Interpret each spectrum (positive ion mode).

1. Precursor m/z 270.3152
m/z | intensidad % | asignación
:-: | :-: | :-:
100.0759 | 4 | 
102.0931 | 2 | 
102.1274 | 3 | C6H16N+
184.2071 | 2 | C12H26N+ (C6H14 lost)
186.2214 | 43 | C12H28N+ (C6H12 lost)
187.2236 | 8 | 
218.8650 | 2 | 
254.2457 | 5 | 
270.3151 | 100 | C18H40N+ (precursor)
Interpretation: Ion formula C18H40N+; adduct and structure open. Class: Organonitrogen compounds. This scan alone may not settle the call. Confidence 0.97. Elutes at 735 s.

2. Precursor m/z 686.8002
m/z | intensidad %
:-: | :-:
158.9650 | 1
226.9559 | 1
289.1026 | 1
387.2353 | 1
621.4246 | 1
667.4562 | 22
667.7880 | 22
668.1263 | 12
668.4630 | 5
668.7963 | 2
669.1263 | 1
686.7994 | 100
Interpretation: Reads as inorganic or metal-containing ion. This scan alone may not settle the call. Confidence 0.78. Elutes at 678 s.

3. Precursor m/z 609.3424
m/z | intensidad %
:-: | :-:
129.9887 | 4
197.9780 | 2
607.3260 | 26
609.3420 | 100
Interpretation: Tentative composition C34H50NaO8+. This scan alone may not settle the call. Elutes at 689 s.

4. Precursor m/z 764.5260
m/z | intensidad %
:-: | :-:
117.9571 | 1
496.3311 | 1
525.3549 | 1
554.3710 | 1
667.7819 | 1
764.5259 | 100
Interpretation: Tentative composition C43H75NO8P+. This scan alone may not settle the call. Elutes at 662 s.

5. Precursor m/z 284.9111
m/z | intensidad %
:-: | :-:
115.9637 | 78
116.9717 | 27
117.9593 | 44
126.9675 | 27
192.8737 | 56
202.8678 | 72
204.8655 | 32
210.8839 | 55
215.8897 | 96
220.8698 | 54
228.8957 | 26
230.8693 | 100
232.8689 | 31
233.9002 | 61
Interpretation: Reads as inorganic or metal-containing ion. Confidence 0.80. Elutes at 637 s.

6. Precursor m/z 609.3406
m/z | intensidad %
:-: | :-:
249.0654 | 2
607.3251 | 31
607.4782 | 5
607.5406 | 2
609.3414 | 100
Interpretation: Tentative composition C34H50NaO8+. Elutes at 567 s.

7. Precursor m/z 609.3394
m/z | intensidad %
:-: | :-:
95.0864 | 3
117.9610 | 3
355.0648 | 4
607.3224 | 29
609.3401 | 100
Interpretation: Tentative composition C34H50NaO8+. This scan alone may not settle the call. Elutes at 661 s.

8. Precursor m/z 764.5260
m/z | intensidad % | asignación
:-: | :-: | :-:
115.9655 | 1 | 
117.0905 | 1 | C6H13O2+
157.1222 | 1 | C9H17O2+
174.0745 | 1 | C7H12NO4+
261.1397 | 1 | 
438.2893 | 1 | 
447.2856 | 1 | C23H44O6P+
467.3168 | 2 | 
496.3330 | 2 | 
554.3828 | 1 | 
554.8858 | 1 | 
563.3818 | 1 | 
621.4206 | 1 | 
764.5257 | 100 | C43H75NO8P+ (precursor)
Interpretation: Tentative composition C43H75NO8P+. This scan alone may not settle the call. Confidence 0.69. Elutes at 640 s.

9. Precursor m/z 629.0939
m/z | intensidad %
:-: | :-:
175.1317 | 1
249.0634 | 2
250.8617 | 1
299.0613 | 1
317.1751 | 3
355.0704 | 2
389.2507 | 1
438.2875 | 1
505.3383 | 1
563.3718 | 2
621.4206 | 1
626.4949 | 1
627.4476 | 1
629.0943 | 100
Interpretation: Reads as siloxane background ion. This scan alone may not settle the call. Confidence 0.92. Elutes at 627 s.

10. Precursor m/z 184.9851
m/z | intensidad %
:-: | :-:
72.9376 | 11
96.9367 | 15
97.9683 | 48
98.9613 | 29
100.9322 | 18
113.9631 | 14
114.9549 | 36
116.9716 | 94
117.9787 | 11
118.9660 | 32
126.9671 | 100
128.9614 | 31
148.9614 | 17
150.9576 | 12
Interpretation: Reads as inorganic or metal-containing ion. Confidence 0.80. Elutes at 737 s.

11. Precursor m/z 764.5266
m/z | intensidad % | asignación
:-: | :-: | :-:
99.0825 | 1 | C6H11O+
117.0918 | 2 | C6H13O2+
117.9581 | 1 | 
191.0190 | 1 | 
203.0911 | 1 | C9H15O5+
215.1418 | 1 | C15H19O+
261.1326 | 1 | 
305.0869 | 1 | 
467.3047 | 1 | 
496.3364 | 1 | C24H51NO7P+
496.8312 | 1 | 
621.4238 | 2 | 
679.4715 | 2 | C39H68O7P+ (C4H7NO lost)
764.5261 | 100 | C43H75NO8P+ (precursor)
Interpretation: Tentative composition C43H75NO8P+. This scan alone may not settle the call. Confidence 0.71. Elutes at 642 s.

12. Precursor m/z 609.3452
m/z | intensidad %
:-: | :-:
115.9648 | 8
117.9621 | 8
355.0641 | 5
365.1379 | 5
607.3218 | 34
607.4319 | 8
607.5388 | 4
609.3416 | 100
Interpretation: Reads as siloxane background ion. This scan alone may not settle the call. Confidence 0.92. Elutes at 654 s.

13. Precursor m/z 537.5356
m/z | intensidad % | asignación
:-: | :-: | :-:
281.2958 | 13 | C18H37N2+
282.2797 | 100 | C18H36NO+
283.2815 | 23 | 
299.3066 | 26 | C18H39N2O+
300.3103 | 7 | 
318.7919 | 10 | 
336.8030 | 4 | 
363.7893 | 8 | 
381.7994 | 6 | 
408.7865 | 9 | 
453.7856 | 6 | 
Interpretation: Tentatively N-[2-(hexadecanoylamino)ethyl]hexadecanamide, CCCCCCCCCCCCCCCC(=O)NCCNC(=O)CCCCCCCCCCCCCCC or a related isomer (C34H68N2O2, [M+H]+). This scan alone may not settle the call. Confidence 0.56. Elutes at 670 s.
Ranked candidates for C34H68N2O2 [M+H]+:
  N-[2-(hexadecanoylamino)ethyl]hexadecanamide, CCCCCCCCCCCCCCCC(=O)NCCNC(=O)CCCCCCCCCCCCCCC (56%)
  other (44%)

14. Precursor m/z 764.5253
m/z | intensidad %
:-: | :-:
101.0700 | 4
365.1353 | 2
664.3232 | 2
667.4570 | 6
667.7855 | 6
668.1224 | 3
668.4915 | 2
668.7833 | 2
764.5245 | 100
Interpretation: Tentative composition C43H75NO8P+. This scan alone may not settle the call. Elutes at 673 s.

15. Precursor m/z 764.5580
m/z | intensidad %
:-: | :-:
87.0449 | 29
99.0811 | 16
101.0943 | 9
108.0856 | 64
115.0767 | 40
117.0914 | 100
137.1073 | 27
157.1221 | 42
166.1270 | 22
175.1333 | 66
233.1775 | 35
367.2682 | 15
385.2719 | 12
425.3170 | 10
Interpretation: Small ions: 87.0449 C4H7O2+. Elutes at 557 s.

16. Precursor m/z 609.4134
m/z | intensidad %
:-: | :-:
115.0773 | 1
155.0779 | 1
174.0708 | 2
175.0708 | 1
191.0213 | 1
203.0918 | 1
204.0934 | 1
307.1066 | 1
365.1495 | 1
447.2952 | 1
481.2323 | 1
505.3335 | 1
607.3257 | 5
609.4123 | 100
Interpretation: Small ions: 115.0773 C6H11O2+. Elutes at 616 s.

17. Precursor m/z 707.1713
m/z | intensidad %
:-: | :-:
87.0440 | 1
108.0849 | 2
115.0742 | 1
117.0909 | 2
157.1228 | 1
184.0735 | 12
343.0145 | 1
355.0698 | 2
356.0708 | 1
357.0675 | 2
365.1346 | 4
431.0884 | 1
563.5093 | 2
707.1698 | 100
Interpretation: Reads as siloxane background ion. This scan alone may not settle the call. Confidence 0.92. Elutes at 553 s.

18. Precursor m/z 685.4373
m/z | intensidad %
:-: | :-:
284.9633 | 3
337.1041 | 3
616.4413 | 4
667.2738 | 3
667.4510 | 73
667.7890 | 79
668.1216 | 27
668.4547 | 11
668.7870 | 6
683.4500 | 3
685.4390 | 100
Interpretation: Ion formula C42H63NaO4P+; adduct and structure open. Another ion of the same compound would help confirm this. Much of the strong signal is not assigned to this ion. Elutes at 677 s.

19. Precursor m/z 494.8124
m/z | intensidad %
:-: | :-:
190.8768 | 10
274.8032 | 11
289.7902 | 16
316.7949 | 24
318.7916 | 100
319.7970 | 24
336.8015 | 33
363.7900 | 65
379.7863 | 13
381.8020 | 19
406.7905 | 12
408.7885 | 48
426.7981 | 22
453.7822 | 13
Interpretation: Reads as inorganic or metal-containing ion. Confidence 0.80. Elutes at 616 s.

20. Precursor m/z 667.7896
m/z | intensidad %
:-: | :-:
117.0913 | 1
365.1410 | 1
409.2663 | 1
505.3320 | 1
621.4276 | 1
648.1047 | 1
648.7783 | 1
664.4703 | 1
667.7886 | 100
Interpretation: Reads as inorganic or metal-containing ion. This scan alone may not settle the call. Confidence 0.50. Elutes at 662 s.

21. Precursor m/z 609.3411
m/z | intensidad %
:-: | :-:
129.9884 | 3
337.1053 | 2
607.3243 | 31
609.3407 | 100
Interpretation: Tentative composition C34H50NaO8+. Elutes at 678 s.

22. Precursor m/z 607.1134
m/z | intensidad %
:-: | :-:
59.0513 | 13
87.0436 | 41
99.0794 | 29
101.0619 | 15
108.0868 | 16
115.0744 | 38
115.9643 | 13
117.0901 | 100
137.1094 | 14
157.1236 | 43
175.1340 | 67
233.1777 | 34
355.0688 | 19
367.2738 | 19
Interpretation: Small ions: 137.1094 C8H13N2+, 87.0436 C4H7O2+. Elutes at 636 s.

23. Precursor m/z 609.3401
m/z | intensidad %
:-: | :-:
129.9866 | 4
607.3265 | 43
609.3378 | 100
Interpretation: Tentative composition C34H50NaO8+. This scan alone may not settle the call. Elutes at 669 s.

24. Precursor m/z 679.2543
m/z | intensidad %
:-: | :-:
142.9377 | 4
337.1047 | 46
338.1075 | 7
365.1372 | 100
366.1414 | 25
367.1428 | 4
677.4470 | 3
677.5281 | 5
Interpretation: Ranked ion formulas (unconfirmed): C40H39O10+, score 0.30. Elutes at 608 s.

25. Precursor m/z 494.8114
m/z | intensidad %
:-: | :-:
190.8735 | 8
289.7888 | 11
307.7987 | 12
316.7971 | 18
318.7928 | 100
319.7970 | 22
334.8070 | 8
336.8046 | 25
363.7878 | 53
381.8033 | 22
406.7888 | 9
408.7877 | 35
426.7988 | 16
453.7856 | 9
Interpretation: Reads as inorganic or metal-containing ion. Confidence 0.80. Elutes at 647 s.

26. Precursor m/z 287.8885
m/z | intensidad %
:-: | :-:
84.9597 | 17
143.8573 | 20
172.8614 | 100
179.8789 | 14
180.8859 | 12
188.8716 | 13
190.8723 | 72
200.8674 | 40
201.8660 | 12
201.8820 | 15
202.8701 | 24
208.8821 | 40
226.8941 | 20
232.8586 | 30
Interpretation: Reads as inorganic or metal-containing ion. Confidence 0.80. Elutes at 742 s.

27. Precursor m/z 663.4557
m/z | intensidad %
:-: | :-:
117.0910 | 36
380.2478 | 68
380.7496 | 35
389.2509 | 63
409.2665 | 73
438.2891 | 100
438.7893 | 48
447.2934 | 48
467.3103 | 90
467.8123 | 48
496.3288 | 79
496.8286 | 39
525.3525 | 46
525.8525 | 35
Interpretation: Ion formula C42H64O4P+; adduct and structure open. This scan alone may not settle the call. Elutes at 675 s.

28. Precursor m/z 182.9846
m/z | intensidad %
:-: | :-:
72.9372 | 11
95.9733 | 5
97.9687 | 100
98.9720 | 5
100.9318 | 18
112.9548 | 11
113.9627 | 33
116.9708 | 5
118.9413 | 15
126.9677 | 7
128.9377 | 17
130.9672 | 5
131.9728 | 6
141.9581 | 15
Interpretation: Reads as inorganic or metal-containing ion. Confidence 0.80. Elutes at 744 s.

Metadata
Sample origin: Homo sapiens
MS platform: maXis
Clinical group: pregnant
Treatment: after probiotic supplement
Material: rectal swab
Method: C18 RP-UHPLC, positive, Bruker maXis Impact
Dataset: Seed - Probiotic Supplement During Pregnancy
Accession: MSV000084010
